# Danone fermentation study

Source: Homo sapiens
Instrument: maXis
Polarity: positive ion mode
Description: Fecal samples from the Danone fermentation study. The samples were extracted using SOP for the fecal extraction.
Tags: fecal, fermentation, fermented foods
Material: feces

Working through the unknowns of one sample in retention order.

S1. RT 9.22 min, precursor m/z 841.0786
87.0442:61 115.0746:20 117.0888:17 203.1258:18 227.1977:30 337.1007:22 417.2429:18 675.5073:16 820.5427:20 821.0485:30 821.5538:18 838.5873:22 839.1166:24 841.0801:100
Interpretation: Fragments with one fitting formula: 87.0442 C4H7O2+.

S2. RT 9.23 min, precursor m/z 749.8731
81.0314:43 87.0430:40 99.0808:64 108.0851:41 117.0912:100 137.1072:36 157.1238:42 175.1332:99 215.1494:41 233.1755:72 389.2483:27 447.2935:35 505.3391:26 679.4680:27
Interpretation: Fragments with one fitting formula: 137.1072 C8H13N2+, 117.0912 C6H13O2+, 99.0808 C6H11O+.

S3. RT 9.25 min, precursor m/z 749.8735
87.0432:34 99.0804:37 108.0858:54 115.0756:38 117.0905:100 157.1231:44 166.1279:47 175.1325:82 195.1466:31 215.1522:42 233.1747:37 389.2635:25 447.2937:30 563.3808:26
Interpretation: Fragments with one fitting formula: 157.1231 C9H17O2+, 115.0756 C6H11O2+, 99.0804 C6H11O+.

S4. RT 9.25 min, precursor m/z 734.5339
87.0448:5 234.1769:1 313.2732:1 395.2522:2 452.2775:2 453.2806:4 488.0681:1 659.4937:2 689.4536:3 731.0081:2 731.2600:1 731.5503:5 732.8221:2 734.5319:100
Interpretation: Best ion formula, uncertain: C44H73NNaO6+. Another ion of the same compound would help confirm this.

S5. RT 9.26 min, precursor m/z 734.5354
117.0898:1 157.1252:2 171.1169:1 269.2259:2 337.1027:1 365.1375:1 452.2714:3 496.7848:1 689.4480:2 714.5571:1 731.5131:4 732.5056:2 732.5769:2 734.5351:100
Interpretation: Best ion formula, uncertain: C44H73NNaO6+. Another ion of the same compound would help confirm this.

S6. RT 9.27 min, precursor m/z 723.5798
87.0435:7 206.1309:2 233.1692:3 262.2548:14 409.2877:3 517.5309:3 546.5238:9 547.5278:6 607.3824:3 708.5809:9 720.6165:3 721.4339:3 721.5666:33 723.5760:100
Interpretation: Fragments with one fitting formula: 87.0435 C4H7O2+.

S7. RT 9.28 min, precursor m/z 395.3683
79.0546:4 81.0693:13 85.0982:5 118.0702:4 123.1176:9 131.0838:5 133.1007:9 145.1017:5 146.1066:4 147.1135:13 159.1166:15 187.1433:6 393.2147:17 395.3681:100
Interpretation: Best ion formula, uncertain: C29H47+.

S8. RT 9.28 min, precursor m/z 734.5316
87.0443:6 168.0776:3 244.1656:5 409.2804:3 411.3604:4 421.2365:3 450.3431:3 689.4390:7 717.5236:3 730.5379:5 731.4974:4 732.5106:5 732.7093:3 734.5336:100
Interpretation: Best ion formula, uncertain: C44H73NNaO6+. Another ion of the same compound would help confirm this.

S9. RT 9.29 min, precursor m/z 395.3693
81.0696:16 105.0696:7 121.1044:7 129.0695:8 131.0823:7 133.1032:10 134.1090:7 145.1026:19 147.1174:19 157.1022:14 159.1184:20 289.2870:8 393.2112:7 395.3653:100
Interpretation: Best ion formula, uncertain: C29H47+. A better scan would help confirm this.

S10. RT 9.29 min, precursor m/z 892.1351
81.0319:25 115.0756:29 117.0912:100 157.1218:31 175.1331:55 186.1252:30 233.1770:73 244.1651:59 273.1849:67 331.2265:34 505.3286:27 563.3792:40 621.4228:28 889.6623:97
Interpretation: Fragments with one fitting formula: 117.0912 C6H13O2+, 115.0756 C6H11O2+.

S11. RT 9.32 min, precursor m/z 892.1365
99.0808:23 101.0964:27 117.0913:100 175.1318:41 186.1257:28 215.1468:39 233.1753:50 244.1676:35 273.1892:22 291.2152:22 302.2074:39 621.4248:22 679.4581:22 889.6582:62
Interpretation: Fragments with one fitting formula: 117.0913 C6H13O2+, 101.0964 C6H13O+, 99.0808 C6H11O+.

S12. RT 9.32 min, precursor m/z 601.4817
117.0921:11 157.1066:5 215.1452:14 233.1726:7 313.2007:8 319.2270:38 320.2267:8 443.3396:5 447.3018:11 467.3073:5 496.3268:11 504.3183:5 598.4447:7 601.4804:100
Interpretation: Best ion formula, uncertain: C36H66NaO5+. Another ion of the same compound would help confirm this.

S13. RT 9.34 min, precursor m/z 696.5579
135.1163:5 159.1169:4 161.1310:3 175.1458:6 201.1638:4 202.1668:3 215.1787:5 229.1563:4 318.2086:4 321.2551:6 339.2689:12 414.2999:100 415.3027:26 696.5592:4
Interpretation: Best ion formula, uncertain: C44H74NO5+. A better scan would help confirm this.
Peak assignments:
135.1163 C10H15+
159.1169 C12H15+
215.1787 C16H23+
339.2689 C24H35O+
414.2999 C26H40NO3+
696.5592 C44H74NO5+ precursor

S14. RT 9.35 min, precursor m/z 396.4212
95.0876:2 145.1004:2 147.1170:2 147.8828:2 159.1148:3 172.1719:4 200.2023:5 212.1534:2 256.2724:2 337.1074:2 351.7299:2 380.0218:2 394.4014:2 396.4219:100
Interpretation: Best ion formula, uncertain: C26H54NO+. A better scan would help confirm this.

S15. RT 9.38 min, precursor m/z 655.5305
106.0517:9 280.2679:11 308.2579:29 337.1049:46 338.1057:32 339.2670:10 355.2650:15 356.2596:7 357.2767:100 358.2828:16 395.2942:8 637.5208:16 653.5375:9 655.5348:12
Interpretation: Composition C42H71O5+; not identified further. A better scan would help confirm this.

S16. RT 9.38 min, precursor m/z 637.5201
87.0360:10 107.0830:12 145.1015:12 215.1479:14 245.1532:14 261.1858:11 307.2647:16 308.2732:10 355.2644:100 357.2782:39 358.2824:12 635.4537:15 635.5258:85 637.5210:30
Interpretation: Best ion formula, uncertain: C42H69O4+.
Peak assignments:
145.1015 C11H13+
245.1532 C16H21O2+
261.1858 C17H25O2+
355.2644 C24H35O2+
357.2782 C24H37O2+
637.5210 C42H69O4+ precursor

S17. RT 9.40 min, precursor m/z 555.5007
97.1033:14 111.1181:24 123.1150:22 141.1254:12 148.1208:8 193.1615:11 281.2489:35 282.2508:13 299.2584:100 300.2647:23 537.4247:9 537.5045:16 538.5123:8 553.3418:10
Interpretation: Best ion formula, uncertain: C34H67O5+. A better scan would help confirm this.

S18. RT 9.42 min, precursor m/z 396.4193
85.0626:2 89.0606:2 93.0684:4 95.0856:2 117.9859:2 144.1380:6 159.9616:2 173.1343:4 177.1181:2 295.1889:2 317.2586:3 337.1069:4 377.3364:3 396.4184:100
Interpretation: Best ion formula, uncertain: C26H54NO+. A better scan would help confirm this.

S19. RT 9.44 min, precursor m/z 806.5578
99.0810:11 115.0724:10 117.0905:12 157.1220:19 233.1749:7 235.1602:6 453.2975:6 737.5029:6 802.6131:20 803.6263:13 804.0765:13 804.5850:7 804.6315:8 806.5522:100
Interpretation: Fragments with one fitting formula: 99.0810 C6H11O+.

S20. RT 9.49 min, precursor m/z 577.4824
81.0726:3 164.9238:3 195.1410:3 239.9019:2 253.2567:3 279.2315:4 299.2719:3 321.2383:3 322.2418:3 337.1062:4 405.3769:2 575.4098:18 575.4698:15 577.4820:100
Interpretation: Composition C34H66NaO5+; not identified further. Another ion of the same compound would help confirm this.

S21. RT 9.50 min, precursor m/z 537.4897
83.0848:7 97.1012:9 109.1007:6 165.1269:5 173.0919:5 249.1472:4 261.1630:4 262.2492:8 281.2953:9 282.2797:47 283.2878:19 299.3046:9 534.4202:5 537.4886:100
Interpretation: Fragments with one fitting formula: 173.0919 C7H13N2O3+, 109.1007 C8H13+, 97.1012 C7H13+.

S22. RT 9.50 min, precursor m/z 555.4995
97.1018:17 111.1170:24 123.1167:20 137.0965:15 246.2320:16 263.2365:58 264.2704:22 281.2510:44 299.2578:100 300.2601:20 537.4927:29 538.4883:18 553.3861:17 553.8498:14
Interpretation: Best ion formula, uncertain: C34H67O5+.
Peak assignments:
97.1018 C7H13+
111.1170 C8H15+
123.1167 C9H15+
137.0965 C9H13O+
263.2365 C18H31O+
299.2578 C18H35O3+

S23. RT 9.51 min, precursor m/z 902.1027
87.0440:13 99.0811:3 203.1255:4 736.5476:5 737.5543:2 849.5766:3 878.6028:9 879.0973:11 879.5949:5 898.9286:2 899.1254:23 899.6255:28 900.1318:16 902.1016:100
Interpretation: Fragments with one fitting formula: 99.0811 C6H11O+, 87.0440 C4H7O2+.

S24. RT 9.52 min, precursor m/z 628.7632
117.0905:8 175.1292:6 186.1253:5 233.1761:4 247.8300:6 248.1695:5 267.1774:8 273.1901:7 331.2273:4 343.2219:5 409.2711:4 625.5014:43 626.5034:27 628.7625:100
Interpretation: Reads as inorganic or metal-containing ion. A better scan would help confirm this.

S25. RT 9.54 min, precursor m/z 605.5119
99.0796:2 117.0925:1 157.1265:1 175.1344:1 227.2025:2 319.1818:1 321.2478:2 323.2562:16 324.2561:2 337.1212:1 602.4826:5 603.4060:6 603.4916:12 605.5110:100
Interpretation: Composition C36H70NaO5+; not identified further. Another ion of the same compound would help confirm this.

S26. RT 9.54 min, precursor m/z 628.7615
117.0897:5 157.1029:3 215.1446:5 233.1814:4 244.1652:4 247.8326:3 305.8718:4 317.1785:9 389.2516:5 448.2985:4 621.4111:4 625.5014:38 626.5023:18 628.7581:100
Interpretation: Reads as inorganic or metal-containing ion. A better scan would help confirm this.

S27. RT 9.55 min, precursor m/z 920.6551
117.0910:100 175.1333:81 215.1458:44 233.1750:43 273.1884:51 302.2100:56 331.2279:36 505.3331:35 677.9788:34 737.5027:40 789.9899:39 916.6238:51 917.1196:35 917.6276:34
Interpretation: Fragments with one fitting formula: 117.0910 C6H13O2+.

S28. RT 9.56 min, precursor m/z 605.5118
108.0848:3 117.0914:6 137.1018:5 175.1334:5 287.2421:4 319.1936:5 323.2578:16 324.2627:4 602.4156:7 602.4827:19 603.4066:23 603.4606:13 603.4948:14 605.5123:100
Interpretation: Composition C36H70NaO5+; not identified further. Another ion of the same compound would help confirm this.

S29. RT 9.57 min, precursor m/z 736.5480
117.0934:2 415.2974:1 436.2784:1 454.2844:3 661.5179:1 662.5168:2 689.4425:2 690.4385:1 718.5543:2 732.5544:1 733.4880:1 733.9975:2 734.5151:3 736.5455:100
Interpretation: Composition C44H75NNaO6+; not identified further. Another ion of the same compound would help confirm this.
